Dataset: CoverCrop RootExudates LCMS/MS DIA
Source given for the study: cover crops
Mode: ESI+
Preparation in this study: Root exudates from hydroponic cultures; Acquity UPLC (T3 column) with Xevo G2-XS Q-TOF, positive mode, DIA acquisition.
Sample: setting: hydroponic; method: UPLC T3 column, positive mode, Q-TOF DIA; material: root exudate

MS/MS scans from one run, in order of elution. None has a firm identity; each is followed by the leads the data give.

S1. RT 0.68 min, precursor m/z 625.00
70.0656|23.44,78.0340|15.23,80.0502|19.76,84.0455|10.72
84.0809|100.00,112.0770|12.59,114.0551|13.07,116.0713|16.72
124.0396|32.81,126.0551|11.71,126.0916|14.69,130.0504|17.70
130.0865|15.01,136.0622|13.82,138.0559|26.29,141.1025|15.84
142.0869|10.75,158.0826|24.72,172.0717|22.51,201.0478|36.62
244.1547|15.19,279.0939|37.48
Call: Reads as inorganic or metal-containing ion. A better scan would help confirm this.

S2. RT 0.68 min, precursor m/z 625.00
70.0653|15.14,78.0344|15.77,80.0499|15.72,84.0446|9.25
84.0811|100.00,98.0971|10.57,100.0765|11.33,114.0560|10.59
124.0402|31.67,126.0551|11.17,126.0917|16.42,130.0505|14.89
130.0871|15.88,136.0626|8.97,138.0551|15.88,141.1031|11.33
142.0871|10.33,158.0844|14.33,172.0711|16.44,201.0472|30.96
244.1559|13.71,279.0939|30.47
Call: Reads as inorganic or metal-containing ion. A better scan would help confirm this.

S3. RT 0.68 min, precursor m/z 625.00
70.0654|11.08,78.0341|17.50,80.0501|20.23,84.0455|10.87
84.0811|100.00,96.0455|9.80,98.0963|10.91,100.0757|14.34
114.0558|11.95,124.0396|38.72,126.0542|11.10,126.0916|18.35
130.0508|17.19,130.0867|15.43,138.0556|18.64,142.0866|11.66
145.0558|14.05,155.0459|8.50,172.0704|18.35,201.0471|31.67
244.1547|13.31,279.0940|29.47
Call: Reads as inorganic or metal-containing ion. A better scan would help confirm this.

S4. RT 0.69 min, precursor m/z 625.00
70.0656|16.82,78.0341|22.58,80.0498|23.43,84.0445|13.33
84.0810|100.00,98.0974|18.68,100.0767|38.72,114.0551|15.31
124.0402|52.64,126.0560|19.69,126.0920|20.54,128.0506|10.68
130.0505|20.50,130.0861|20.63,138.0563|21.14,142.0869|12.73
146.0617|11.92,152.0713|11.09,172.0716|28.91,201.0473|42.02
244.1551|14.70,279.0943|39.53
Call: Reads as inorganic or metal-containing ion. A better scan would help confirm this.

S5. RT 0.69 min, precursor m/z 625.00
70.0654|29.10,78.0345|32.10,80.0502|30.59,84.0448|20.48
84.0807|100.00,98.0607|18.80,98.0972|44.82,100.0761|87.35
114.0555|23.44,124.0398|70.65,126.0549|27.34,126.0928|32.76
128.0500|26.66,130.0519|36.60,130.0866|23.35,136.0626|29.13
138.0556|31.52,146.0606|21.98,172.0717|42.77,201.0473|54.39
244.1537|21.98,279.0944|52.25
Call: Reads as inorganic or metal-containing ion. A better scan would help confirm this.

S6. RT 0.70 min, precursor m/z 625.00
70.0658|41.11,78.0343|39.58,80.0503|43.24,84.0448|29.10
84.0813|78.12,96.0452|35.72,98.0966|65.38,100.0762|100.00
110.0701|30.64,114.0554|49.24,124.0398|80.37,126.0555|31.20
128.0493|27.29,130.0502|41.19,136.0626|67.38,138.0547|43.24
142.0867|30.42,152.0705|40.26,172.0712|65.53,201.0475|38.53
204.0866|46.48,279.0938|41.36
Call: Reads as inorganic or metal-containing ion. A better scan would help confirm this.

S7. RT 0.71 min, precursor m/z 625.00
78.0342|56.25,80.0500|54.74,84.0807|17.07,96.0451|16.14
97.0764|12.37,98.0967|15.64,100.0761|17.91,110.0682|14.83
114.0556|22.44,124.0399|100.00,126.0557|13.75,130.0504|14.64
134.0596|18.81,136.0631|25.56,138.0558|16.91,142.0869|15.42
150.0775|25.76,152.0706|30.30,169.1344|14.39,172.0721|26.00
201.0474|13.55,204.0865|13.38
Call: Reads as inorganic or metal-containing ion. A better scan would help confirm this.

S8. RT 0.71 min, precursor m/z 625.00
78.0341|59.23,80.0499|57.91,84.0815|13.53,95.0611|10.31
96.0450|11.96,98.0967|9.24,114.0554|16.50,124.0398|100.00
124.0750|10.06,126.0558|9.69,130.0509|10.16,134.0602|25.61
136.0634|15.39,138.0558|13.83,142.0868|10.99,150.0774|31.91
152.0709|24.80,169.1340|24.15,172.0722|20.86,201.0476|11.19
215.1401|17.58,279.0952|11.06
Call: Reads as inorganic or metal-containing ion. A better scan would help confirm this.

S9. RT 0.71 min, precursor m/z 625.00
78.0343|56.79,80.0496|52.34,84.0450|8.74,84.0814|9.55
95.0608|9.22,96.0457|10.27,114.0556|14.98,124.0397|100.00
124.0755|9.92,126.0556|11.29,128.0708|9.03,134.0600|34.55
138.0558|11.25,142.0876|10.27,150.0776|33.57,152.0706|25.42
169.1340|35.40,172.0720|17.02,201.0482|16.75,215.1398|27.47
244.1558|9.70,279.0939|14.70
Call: Reads as inorganic or metal-containing ion. A better scan would help confirm this.

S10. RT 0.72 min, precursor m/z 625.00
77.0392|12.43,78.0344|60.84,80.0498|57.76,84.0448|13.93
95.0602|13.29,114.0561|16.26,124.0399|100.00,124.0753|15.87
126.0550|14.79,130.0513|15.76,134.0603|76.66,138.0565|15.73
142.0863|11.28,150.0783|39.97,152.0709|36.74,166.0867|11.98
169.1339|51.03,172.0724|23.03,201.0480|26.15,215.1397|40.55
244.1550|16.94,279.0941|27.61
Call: Reads as inorganic or metal-containing ion. A better scan would help confirm this.

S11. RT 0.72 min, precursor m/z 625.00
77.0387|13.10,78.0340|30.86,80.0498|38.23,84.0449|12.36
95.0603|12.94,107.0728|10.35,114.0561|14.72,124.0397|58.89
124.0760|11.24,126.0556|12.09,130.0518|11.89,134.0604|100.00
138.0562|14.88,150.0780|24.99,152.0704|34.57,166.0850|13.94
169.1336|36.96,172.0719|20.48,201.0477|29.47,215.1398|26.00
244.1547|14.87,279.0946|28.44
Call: Reads as inorganic or metal-containing ion. A better scan would help confirm this.

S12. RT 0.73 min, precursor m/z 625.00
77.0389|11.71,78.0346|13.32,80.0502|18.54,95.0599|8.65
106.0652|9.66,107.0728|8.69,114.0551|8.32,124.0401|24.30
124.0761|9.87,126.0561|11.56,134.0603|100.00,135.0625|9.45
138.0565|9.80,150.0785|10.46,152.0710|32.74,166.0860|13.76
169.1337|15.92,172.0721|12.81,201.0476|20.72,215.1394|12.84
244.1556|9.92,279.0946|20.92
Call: Reads as inorganic or metal-containing ion. A better scan would help confirm this.

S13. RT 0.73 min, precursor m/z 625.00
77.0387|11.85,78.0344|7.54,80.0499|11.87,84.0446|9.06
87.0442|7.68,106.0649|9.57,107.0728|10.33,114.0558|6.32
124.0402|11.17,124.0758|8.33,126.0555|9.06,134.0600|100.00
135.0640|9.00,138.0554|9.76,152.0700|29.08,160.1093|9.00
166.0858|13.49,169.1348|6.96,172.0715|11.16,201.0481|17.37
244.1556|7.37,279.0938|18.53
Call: Reads as inorganic or metal-containing ion. A better scan would help confirm this.

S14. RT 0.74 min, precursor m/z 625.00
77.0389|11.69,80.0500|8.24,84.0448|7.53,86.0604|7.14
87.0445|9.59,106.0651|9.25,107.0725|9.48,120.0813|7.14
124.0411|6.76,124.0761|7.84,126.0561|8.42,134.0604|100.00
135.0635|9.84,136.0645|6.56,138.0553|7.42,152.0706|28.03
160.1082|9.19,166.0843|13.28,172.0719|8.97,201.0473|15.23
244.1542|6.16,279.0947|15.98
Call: Reads as inorganic or metal-containing ion. A better scan would help confirm this.

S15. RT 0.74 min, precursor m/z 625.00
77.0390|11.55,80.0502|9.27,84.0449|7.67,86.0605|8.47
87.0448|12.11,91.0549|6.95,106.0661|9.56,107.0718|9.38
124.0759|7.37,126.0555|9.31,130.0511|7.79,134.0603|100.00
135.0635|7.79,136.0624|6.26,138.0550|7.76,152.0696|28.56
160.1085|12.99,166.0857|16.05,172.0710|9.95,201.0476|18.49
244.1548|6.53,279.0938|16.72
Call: Reads as inorganic or metal-containing ion. A better scan would help confirm this.

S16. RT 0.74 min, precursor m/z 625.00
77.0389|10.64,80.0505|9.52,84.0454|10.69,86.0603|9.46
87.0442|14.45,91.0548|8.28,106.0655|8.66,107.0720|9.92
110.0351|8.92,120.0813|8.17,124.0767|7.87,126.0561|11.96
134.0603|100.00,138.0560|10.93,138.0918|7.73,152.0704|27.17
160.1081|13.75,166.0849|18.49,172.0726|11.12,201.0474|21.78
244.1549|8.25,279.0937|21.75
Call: Reads as inorganic or metal-containing ion. A better scan would help confirm this.

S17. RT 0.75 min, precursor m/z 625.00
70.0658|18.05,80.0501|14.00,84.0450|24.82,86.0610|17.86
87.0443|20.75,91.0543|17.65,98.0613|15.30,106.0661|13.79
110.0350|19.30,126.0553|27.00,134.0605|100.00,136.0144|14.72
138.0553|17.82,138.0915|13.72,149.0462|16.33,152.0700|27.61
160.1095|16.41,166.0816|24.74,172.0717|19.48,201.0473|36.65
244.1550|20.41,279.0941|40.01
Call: Reads as inorganic or metal-containing ion. A better scan would help confirm this.

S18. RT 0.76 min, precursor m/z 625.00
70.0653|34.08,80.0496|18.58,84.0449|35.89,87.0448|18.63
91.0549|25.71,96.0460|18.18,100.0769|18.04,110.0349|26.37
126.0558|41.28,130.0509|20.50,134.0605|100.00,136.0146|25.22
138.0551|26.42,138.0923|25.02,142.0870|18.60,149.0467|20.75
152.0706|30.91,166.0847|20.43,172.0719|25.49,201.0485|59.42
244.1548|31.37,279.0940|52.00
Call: Reads as inorganic or metal-containing ion. A better scan would help confirm this.

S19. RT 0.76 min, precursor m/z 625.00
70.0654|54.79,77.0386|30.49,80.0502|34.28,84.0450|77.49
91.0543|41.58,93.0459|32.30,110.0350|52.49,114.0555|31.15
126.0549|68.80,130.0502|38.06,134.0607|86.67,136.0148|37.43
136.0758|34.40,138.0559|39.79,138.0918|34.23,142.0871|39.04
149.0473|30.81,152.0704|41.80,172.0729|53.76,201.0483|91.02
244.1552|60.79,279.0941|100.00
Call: Reads as inorganic or metal-containing ion. A better scan would help confirm this.

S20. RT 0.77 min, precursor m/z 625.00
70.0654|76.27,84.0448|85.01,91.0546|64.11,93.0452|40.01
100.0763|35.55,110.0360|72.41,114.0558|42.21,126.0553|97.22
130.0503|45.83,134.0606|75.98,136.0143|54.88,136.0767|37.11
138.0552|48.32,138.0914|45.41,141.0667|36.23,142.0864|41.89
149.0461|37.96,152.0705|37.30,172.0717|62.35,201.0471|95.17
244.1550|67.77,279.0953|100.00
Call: Reads as inorganic or metal-containing ion. A better scan would help confirm this.

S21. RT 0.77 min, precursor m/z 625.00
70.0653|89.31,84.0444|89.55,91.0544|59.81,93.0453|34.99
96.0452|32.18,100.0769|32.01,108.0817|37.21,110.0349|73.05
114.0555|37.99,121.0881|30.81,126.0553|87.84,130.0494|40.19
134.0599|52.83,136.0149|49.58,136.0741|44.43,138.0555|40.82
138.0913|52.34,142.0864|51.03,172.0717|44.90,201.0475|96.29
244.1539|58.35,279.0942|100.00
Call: Reads as inorganic or metal-containing ion. A better scan would help confirm this.

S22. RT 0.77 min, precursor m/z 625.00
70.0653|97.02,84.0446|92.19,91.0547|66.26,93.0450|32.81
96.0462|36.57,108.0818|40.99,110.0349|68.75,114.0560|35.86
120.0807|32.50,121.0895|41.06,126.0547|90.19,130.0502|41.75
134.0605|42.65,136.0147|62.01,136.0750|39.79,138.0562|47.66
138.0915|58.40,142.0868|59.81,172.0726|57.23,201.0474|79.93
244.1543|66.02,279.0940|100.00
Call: Reads as inorganic or metal-containing ion. A better scan would help confirm this.
